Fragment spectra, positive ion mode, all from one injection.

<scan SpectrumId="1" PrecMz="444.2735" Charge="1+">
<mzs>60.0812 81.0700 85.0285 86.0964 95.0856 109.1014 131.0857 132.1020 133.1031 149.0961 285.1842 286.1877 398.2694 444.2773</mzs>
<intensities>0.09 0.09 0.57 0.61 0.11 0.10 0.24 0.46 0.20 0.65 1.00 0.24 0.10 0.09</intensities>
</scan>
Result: Likely formula C26H37NO5 ([M+H]+, ion C26H38NO5+). Likely class: Prenol lipids. A better scan would help confirm this. It comes off at 290 s.
Peak formulas, by exact mass: 444.2773 C26H38NO5+ precursor | 398.2694 C25H36NO3+ | 285.1842 C19H25O2+ | 149.0961 C10H13O+ | 132.1020 C6H14NO2+ | 131.0857 C10H11+ | 109.1014 C8H13+ | 95.0856 C7H11+ | 86.0964 C5H12N+ | 85.0285 C4H5O2+ | 81.0700 C6H9+ | 60.0812 C3H10N+

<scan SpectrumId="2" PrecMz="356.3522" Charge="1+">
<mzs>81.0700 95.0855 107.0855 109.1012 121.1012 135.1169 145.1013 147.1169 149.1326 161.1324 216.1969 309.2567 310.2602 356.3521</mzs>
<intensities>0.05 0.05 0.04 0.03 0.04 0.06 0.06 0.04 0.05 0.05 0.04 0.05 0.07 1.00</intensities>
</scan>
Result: Tentative composition C22H46NO2+. It comes off at 290 s.
Peak formulas, by exact mass: 356.3521 C22H46NO2+ precursor | 216.1969 C12H26NO2+ | 161.1324 C12H17+ | 149.1326 C11H17+ | 147.1169 C11H15+ | 135.1169 C10H15+ | 121.1012 C9H13+ | 109.1012 C8H13+ | 107.0855 C8H11+ | 95.0855 C7H11+ | 81.0700 C6H9+

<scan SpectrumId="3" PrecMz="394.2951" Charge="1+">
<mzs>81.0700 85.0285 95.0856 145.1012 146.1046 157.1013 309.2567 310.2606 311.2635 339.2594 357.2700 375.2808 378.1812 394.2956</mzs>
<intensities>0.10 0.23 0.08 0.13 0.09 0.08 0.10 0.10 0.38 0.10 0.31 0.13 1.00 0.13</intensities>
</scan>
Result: The ion is C23H40NO4+. A better scan would help confirm this. Some main peaks are unassigned, so the spectrum may be mixed. It comes off at 291 s.

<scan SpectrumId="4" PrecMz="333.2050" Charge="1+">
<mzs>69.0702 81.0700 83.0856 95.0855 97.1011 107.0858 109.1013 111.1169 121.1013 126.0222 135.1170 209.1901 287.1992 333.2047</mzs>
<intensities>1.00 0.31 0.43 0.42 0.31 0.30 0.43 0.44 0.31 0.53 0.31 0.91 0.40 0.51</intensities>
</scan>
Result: Likely formula C20H28O4 ([M+H]+, ion C20H29O4+). It comes off at 292 s.
Peak formulas, by exact mass: 333.2047 C20H29O4+ precursor | 287.1992 C19H27O2+ | 209.1901 C14H25O+ | 135.1170 C10H15+ | 121.1013 C9H13+ | 111.1169 C8H15+ | 109.1013 C8H13+ | 107.0858 C8H11+ | 97.1011 C7H13+ | 95.0855 C7H11+ | 83.0856 C6H11+ | 81.0700 C6H9+ | 69.0702 C5H9+
Chance of each structure for C20H28O4 [M+H]+: Gibberellin A12, C=C1CC23CC1CCC2C1(C)CCCC(C)(C(=O)O)C1C3C(=O)O (0.19) | other (0.81)

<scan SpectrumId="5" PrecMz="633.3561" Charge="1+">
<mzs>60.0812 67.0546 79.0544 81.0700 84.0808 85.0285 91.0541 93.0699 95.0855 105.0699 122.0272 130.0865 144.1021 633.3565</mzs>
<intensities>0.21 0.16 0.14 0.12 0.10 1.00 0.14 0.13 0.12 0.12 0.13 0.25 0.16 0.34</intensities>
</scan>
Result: Fragments with one fitting formula: 105.0699 C8H9+, 95.0855 C7H11+, 93.0699 C7H9+, 91.0541 C7H7+, 85.0285 C4H5O2+, 84.0808 C5H10N+, 81.0700 C6H9+, 79.0544 C6H7+, 67.0546 C5H7+, 60.0812 C3H10N+. Commonly read as 85.0285 (the acylcarnitine marker), though other structures fit. It comes off at 292 s.

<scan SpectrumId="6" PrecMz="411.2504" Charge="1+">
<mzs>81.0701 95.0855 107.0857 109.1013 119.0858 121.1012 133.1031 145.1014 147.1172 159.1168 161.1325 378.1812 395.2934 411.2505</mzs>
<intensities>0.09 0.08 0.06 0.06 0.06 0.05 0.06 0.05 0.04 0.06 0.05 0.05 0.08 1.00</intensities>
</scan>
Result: Likely formula C24H36O4 ([M+Na]+, ion C24H36NaO4+). It comes off at 294 s.
Peak formulas, by exact mass: 411.2505 C24H36NaO4+ precursor | 161.1325 C12H17+ | 159.1168 C12H15+ | 147.1172 C11H15+ | 145.1014 C11H13+ | 121.1012 C9H13+ | 119.0858 C9H11+ | 109.1013 C8H13+ | 107.0857 C8H11+ | 95.0855 C7H11+ | 81.0701 C6H9+

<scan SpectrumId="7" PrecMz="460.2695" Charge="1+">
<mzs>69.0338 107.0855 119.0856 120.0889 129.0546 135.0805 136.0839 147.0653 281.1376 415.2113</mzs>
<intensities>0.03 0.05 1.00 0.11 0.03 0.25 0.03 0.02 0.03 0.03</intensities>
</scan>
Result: Fragments with one fitting formula: 119.0856 C9H11+. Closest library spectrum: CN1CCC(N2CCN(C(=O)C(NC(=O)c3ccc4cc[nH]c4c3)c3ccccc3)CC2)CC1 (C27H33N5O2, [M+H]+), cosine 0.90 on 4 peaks; too weak to name it. It comes off at 294 s.

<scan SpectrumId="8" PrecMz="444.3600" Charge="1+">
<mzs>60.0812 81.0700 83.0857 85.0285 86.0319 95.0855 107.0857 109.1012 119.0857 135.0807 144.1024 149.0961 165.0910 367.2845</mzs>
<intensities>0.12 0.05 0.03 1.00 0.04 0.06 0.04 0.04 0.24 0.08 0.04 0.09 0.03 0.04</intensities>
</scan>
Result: Fragments with one fitting formula: 119.0857 C9H11+, 95.0855 C7H11+, 85.0285 C4H5O2+, 81.0700 C6H9+, 60.0812 C3H10N+. Commonly read as 85.0285 (the acylcarnitine marker), though other structures fit. Ranked ion formulas (unconfirmed): C25H51NO3P+, score 0.12. It comes off at 296 s.

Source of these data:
Organism: Mus musculus
MS platform: Q Exactive
Sample: time: age 10.5 weeks; genotype: Ldlr knockout; health: healthy; method: RPLC positive mode Q Exactive; medium: high-fat diet; material: feces; treatment: air (control)
Data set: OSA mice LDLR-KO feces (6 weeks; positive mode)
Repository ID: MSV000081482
